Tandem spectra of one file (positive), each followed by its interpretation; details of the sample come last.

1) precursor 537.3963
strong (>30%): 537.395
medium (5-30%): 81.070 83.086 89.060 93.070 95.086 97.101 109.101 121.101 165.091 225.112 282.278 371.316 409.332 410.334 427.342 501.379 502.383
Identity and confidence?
Ion formula probably C30H58NaO4S+. A better scan would help confirm this. Estimated probability 0.74. Eluted at 322 s.
Annotated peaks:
m/z 537.395 C30H58NaO4S+ (precursor)
m/z 427.342 C29H47S+
m/z 409.332 C25H45O4+
m/z 371.316 C22H43O4+
m/z 165.091 C10H13O2+
m/z 121.101 C9H13+
m/z 109.101 C8H13+
m/z 97.101 C7H13+
m/z 95.086 C7H11+
m/z 93.070 C7H9+
m/z 83.086 C6H11+
m/z 81.070 C6H9+

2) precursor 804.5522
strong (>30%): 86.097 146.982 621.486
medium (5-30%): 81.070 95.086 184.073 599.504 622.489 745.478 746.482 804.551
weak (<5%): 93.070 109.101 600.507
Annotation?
Tentatively the lipid PC 36:4 (C44H80NO8P, [M+Na]+). Estimated probability 0.60. Eluted at 324 s.
Annotated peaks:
m/z 804.551 C44H80NNaO8P+ (precursor)
m/z 745.478 C41H71NaO8P+ loss of C3H9N
m/z 146.982 C2H5NaO4P+
m/z 109.101 C8H13+
m/z 95.086 C7H11+
m/z 93.070 C7H9+
m/z 86.097 C5H12N+
m/z 81.070 C6H9+

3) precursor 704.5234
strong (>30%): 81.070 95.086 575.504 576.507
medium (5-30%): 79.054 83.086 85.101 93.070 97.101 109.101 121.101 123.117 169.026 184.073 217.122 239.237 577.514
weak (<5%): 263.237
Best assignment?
Ion C38H75NO8P+, likely [M+NH4]+ of C38H71O8P; structure open. Estimated probability 0.97. Eluted at 324 s.
Annotated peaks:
m/z 575.504 C37H67O4+
m/z 263.237 C18H31O+
m/z 239.237 C16H31O+
m/z 217.122 C14H17O2+
m/z 184.073 C5H15NO4P+
m/z 169.026 C4H10O5P+
m/z 123.117 C9H15+
m/z 121.101 C9H13+
m/z 109.101 C8H13+
m/z 97.101 C7H13+
m/z 95.086 C7H11+
m/z 93.070 C7H9+
m/z 85.101 C6H13+
m/z 83.086 C6H11+
m/z 81.070 C6H9+
m/z 79.054 C6H7+
Chance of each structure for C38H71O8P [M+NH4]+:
CCCCCC=CCC=CCCCCCCCC(=O)OC(COC(=O)CCCCCCCCCCCCCCC)COP(=O)(O)OC (30%)
CCCCCC=CCC=CCCCCCCCC(=O)OCC(COP(=O)(O)OC)OC(=O)CCCCCCCCCCCCCCC (in silico) (4%)
not listed (66%)

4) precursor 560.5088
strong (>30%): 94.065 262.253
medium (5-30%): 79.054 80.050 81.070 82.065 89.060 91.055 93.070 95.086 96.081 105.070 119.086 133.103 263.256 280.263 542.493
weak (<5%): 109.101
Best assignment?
Small ions: 119.086 C9H11+, 105.070 C8H9+, 96.081 C6H10N+, 95.086 C7H11+, 94.065 C6H8N+, 93.070 C7H9+, 89.060 C4H9O2+, 82.065 C5H8N+, 81.070 C6H9+, 80.050 C5H6N+, 79.054 C6H7+. Eluted at 325 s.

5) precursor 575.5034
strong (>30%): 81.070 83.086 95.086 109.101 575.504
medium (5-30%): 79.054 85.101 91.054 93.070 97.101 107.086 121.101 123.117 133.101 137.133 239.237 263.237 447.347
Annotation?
Ion formula probably C37H67O4+. This spectrum alone may not be enough to confirm it. Estimated probability 0.64. Eluted at 328 s.
Annotated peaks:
m/z 575.504 C37H67O4+ (precursor)
m/z 447.347 C28H47O4+
m/z 263.237 C18H31O+
m/z 239.237 C16H31O+
m/z 137.133 C10H17+
m/z 133.101 C10H13+
m/z 123.117 C9H15+
m/z 121.101 C9H13+
m/z 109.101 C8H13+
m/z 107.086 C8H11+
m/z 97.101 C7H13+
m/z 95.086 C7H11+
m/z 93.070 C7H9+
m/z 91.054 C7H7+
m/z 85.101 C6H13+
m/z 83.086 C6H11+
m/z 81.070 C6H9+
m/z 79.054 C6H7+

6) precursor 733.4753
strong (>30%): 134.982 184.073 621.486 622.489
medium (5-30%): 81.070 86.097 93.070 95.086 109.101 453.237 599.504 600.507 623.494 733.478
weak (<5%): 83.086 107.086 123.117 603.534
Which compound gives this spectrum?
Small ions: 109.101 C8H13+, 95.086 C7H11+, 93.070 C7H9+, 86.097 C5H12N+, 81.070 C6H9+. Eluted at 328 s.

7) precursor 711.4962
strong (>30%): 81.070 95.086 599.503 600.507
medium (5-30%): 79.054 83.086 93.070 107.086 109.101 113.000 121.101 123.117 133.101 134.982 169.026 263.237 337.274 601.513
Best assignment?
Tentatively CCCCCC=CCC=CCCCCCCCC(=O)OCC(COP(=O)(O)OC)OC(=O)CCCCCCCC=CCC=CCCCCC or a related isomer (C40H71O8P, [M+H]+). Class: Glycerophospholipids. Estimated probability 0.56. Eluted at 329 s.
Annotated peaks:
m/z 599.503 C39H67O4+
m/z 337.274 C21H37O3+
m/z 263.237 C18H31O+
m/z 169.026 C4H10O5P+
m/z 133.101 C10H13+
m/z 123.117 C9H15+
m/z 121.101 C9H13+
m/z 113.000 CH6O4P+
m/z 109.101 C8H13+
m/z 107.086 C8H11+
m/z 95.086 C7H11+
m/z 93.070 C7H9+
m/z 83.086 C6H11+
m/z 81.070 C6H9+
m/z 79.054 C6H7+
Chance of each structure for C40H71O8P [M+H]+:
CCCCCC=CCC=CCCCCCCCC(=O)OCC(COP(=O)(O)OC)OC(=O)CCCCCCCC=CCC=CCCCCC (56%)
not listed (44%)

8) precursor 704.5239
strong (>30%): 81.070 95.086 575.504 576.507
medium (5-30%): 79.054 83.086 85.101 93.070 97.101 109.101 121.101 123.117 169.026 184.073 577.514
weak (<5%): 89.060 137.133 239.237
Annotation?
Ion C38H75NO8P+, likely [M+NH4]+ of C38H71O8P; structure open. Estimated probability 0.97. Eluted at 330 s.
Annotated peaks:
m/z 575.504 C37H67O4+
m/z 239.237 C16H31O+
m/z 184.073 C5H15NO4P+
m/z 169.026 C4H10O5P+
m/z 137.133 C10H17+
m/z 123.117 C9H15+
m/z 121.101 C9H13+
m/z 109.101 C8H13+
m/z 97.101 C7H13+
m/z 95.086 C7H11+
m/z 93.070 C7H9+
m/z 85.101 C6H13+
m/z 83.086 C6H11+
m/z 81.070 C6H9+
m/z 79.054 C6H7+
Chance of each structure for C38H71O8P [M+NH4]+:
CCCCCC=CCC=CCCCCCCCC(=O)OC(COC(=O)CCCCCCCCCCCCCCC)COP(=O)(O)OC (30%)
CCCCCC=CCC=CCCCCCCCC(=O)OCC(COP(=O)(O)OC)OC(=O)CCCCCCCCCCCCCCC (in silico) (4%)
not listed (66%)

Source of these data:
Species: Zea mays
Instrument: Q-Exactive
Preparation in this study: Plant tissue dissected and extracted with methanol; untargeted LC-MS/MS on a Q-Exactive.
Treatment: untreated control
Material: corn plant tissue
Extract: methanol
Dataset: Corn-Bacillus Interaction V
Keywords: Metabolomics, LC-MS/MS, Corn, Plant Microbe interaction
